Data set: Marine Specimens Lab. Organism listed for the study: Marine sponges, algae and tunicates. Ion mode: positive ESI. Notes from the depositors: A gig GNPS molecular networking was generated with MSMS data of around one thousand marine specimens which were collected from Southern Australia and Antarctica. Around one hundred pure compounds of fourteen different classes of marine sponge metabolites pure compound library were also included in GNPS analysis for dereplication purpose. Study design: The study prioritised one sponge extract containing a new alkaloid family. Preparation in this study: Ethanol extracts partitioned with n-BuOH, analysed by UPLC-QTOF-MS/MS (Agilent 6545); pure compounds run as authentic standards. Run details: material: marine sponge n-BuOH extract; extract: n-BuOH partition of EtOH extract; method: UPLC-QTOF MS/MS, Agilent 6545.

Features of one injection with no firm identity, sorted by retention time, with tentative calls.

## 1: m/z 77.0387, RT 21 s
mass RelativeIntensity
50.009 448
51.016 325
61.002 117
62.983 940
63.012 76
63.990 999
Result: Tentative composition C6H5+. This ion alone may not settle the call. Much of the strong signal is not assigned to this ion.

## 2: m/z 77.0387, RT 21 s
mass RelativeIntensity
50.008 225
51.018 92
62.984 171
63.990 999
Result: Tentative composition C6H5+. This ion alone may not settle the call. Much of the strong signal is not assigned to this ion.

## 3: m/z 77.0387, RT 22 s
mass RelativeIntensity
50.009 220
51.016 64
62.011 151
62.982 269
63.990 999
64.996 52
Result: Tentative composition C6H5+. This ion alone may not settle the call. Much of the strong signal is not assigned to this ion.

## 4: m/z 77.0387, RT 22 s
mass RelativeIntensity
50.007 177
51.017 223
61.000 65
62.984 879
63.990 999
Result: Tentative composition C6H5+. This ion alone may not settle the call. Much of the strong signal is not assigned to this ion.

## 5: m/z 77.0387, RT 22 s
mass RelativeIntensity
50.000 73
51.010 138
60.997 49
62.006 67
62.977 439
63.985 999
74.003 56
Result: Tentative composition C6H5+. This ion alone may not settle the call. Much of the strong signal is not assigned to this ion.

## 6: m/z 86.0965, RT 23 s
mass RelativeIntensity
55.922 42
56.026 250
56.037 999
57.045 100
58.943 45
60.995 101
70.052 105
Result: Tentative composition C5H12N+. This scan alone may not settle the call. Much of the strong signal is not assigned to this ion.

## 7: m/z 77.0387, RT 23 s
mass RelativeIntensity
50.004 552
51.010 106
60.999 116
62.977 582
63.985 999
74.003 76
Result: Tentative composition C6H5+. This scan alone may not settle the call. Much of the strong signal is not assigned to this ion.

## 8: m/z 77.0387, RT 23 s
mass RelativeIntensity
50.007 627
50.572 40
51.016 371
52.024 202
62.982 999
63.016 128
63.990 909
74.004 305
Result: Tentative composition C6H5+. This ion alone may not settle the call. Much of the strong signal is not assigned to this ion.

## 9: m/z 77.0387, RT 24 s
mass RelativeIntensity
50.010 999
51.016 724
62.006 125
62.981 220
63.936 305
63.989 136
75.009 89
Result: Tentative composition C6H5+. This ion alone may not settle the call. Much of the strong signal is not assigned to this ion.

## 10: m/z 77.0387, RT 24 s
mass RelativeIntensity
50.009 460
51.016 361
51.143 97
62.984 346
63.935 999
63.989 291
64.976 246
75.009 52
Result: Tentative composition C6H5+. This ion alone may not settle the call. Much of the strong signal is not assigned to this ion.

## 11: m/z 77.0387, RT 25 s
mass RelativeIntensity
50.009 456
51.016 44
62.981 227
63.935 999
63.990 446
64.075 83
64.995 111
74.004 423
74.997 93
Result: Tentative composition C6H5+. This scan alone may not settle the call. Much of the strong signal is not assigned to this ion.

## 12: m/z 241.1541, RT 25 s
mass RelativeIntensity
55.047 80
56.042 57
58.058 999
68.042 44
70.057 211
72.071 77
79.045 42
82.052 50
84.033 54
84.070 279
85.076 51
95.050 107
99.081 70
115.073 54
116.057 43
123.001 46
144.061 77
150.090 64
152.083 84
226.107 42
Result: Tentative composition C12H21N2O3+. This ion alone may not settle the call. Much of the strong signal is not assigned to this ion.

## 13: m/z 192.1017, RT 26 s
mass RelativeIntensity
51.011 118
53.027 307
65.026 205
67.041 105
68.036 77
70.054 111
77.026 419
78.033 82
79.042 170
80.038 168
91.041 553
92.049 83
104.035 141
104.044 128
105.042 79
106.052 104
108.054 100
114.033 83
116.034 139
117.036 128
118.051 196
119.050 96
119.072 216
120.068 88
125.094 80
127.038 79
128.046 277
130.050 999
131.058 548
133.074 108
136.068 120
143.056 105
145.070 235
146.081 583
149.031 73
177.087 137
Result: Ion formula C11H14NO2+; adduct and structure open. This scan alone may not settle the call. Much of the strong signal is not assigned to this ion.

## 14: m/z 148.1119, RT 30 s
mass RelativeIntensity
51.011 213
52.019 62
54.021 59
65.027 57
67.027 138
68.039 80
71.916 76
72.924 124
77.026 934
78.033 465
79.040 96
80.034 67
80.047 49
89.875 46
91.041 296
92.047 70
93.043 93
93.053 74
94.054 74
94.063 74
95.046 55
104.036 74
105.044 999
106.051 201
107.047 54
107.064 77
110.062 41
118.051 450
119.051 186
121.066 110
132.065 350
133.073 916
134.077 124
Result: Tentative composition C10H14N+. This scan alone may not settle the call. Much of the strong signal is not assigned to this ion.

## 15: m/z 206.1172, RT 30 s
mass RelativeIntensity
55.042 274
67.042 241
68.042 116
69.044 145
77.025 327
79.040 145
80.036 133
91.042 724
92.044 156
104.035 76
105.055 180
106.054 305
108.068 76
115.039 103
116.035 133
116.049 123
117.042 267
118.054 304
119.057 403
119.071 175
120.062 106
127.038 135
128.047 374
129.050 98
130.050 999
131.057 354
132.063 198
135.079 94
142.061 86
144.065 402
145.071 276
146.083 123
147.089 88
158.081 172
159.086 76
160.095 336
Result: Ion formula C12H16NO2+; adduct and structure open. This scan alone may not settle the call. Much of the strong signal is not assigned to this ion.

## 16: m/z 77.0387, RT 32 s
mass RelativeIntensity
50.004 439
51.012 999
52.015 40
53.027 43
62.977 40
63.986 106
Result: Tentative composition C6H5+. This scan alone may not settle the call. Much of the strong signal is not assigned to this ion.
